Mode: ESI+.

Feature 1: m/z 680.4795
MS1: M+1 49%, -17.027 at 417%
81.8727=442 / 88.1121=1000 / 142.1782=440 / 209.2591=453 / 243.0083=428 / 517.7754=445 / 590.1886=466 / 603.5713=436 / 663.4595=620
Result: Tentative composition C42H67NO4P+. This scan alone may not settle the call. Much of the strong signal is not assigned to this ion. RT = 1066 s Energy setting: 21.

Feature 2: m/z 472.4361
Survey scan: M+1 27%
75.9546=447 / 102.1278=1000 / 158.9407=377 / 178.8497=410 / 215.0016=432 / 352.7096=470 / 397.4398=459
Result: Tentative composition C28H58NO4+. Much of the strong signal is not assigned to this ion. RT = 1059 s Energy setting: 21.

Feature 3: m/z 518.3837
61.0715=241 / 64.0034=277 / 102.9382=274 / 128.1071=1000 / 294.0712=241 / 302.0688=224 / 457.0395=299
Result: Tentative composition C31H52NO5+. This scan alone may not settle the call. Much of the strong signal is not assigned to this ion. RT = 1066 s Energy setting: 21.

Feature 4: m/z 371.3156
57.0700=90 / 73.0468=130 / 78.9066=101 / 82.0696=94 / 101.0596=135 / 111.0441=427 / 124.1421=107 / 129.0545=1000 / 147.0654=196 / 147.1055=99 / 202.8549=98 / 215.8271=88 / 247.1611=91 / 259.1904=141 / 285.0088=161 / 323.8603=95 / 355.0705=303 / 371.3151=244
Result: [M+H]+ of C22H42O4, probably Di(2-ethylhexyl) adipate, CCCCC(CC)COC(=O)CCCCC(=O)OCC(CC)CCCC. Likely class: Fatty Acyls. This scan alone may not settle the call. RT = 1063 s Energy setting: 21.
Structure candidates for C22H42O4 [M+H]+, most likely first: Di(2-ethylhexyl) adipate, CCCCC(CC)COC(=O)CCCCC(=O)OCC(CC)CCCC (0.84); Dioctyl adipate, CCCCCCCCOC(=O)CCCCC(=O)OCCCCCCCC (0.03); not listed (0.13)
Peaks: 57.0700 C4H9+; 101.0596 C5H9O2+; 111.0441 C6H7O2+; 129.0545 C6H9O3+; 147.0654 C6H11O4+; 259.1904 C14H27O4+; 371.3151 precursor

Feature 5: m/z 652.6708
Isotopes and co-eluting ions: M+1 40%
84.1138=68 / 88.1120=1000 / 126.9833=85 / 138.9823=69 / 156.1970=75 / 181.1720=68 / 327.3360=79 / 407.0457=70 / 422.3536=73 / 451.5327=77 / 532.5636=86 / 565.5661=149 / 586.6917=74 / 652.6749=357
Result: Candidate ion formulas, none certain: C41H86N3O2+ 0.17. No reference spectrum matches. RT = 1062 s Energy setting: 21.

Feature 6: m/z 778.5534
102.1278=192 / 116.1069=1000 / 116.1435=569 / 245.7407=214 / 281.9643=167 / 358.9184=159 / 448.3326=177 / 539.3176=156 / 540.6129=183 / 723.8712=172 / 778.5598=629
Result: No confident formula. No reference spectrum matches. The spectrum may be mixed. RT = 1060 s Energy setting: 21.

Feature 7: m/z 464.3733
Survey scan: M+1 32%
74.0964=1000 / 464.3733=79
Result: Tentative composition C28H50NO4+. RT = 1059 s Energy setting: 21.
Peaks: 74.0964 C4H12N+; 464.3733 precursor

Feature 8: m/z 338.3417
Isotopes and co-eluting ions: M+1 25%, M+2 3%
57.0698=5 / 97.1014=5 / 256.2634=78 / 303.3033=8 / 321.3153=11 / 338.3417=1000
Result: Likely formula C22H43NO ([M+H]+, ion C22H44NO+). RT = 1070 s Energy setting: 21.
Peaks: 57.0698 C4H9+; 97.1014 C7H13+; 256.2634 C16H34NO+; 321.3153 C22H41O+; 338.3417 precursor

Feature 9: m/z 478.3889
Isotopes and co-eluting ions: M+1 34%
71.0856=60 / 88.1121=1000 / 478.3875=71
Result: Tentative composition C29H52NO4+. Likely class: Steroids and steroid derivatives. RT = 1061 s Energy setting: 21.
Peaks: 71.0856 C5H11+; 88.1121 C5H14N+; 478.3875 precursor

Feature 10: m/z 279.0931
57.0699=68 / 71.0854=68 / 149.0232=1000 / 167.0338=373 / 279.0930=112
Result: No confident formula. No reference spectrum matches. The spectrum may be mixed. RT = 1064 s Energy setting: 21.

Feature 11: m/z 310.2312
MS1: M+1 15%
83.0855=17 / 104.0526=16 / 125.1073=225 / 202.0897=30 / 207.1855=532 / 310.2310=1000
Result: [M+H]+ of C17H31N3S; best candidate, uncertain: N,N'-dicyclohexylthiomorpholine-4-carboximidamide, C1CCC(N=C(NC2CCCCC2)N2CCSCC2)CC1. RT = 1060 s Energy setting: 21.
Structure candidates for C17H31N3S [M+H]+, most likely first: N,N'-dicyclohexylthiomorpholine-4-carboximidamide, C1CCC(N=C(NC2CCCCC2)N2CCSCC2)CC1 (0.57); not listed (0.43)
Peaks: 125.1073 C7H13N2+; 207.1855 C13H23N2+; 310.2310 precursor

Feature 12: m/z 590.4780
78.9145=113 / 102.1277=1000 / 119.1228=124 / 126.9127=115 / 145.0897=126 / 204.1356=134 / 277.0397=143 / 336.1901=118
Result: Tentative composition C36H64NO5+. This scan alone may not settle the call. The spectrum may be mixed. RT = 1067 s Energy setting: 21.
Peaks: 102.1277 C6H16N+

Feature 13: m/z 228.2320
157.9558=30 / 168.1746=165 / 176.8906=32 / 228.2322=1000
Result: Likely formula C14H29NO ([M+H]+, ion C14H30NO+). RT = 1058 s Energy setting: 21.
Peaks: 168.1746 C11H22N+; 228.2322 precursor

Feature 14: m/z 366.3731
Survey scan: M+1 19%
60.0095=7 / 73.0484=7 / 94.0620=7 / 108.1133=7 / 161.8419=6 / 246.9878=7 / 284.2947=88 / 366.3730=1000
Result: Tentative composition C24H48NO+. RT = 1064 s Energy setting: 21.
Structure candidates for C24H47NO [M+H]+, most likely first: N-cyclohexyloctadecanamide, CCCCCCCCCCCCCCCCCC(=O)NC1CCCCC1 (0.12); not listed (0.88)
Peaks: 284.2947 C18H38NO+; 366.3730 precursor

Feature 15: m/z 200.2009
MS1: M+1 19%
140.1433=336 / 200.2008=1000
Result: Likely formula C12H25NO ([M+H]+, ion C12H26NO+). RT = 1065 s Energy setting: 21.
Peaks: 140.1433 C9H18N+; 200.2008 precursor

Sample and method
Species: Homo sapiens; human cytomegalovirus
MS platform: Thermo Orbitrap Exploris 240
Sample metadata: method: positive mode, reversed phase C18; treatment: HCMV infection with vehicle (water); time: 72 hours post infection; strain: primary human foreskin fibroblasts (HFF); material: cultured primary fibroblast cells; sample source: Primary human fibroblast cells (HFF)
Dataset: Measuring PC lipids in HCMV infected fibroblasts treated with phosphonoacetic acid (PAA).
